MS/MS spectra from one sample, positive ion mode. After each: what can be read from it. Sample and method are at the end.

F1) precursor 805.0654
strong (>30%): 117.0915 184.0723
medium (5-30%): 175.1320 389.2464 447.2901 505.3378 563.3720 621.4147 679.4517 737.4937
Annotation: By mass alone: 117.0915 C6H13O2+. Retention 620 s.

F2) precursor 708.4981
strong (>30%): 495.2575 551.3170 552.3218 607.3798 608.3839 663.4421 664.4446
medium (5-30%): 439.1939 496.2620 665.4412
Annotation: Neutral losses: C2H7N to 663.4421. Ranked ion formulas (unconfirmed): C40H71NO7P+ 0.52. If right, neutral C40H70NO7P, [M+H]+. Retention 708 s.

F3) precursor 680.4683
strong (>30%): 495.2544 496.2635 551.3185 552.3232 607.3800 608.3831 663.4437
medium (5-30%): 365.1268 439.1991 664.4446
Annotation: Neutral losses: NH3 to 663.4437. Ranked ion formulas (unconfirmed): C45H62NO4+ 0.68. If right, neutral C45H58O4, [M+NH4]+. Retention 710 s.

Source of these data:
Source given for the study: food metagenome
Mass spectrometer: maXis
Preparation in this study: Standard ethanol extraction of food; C18 reversed-phase UHPLC, Bruker maXis Impact, positive polarity LC-MS/MS.
Sample: food item: duck Confit breast, medium rare; method: C18 RP-UHPLC, positive polarity, maXis Impact; extract: ethanol; material: food
Project: GFOP - Food - Plate9 complex
Repository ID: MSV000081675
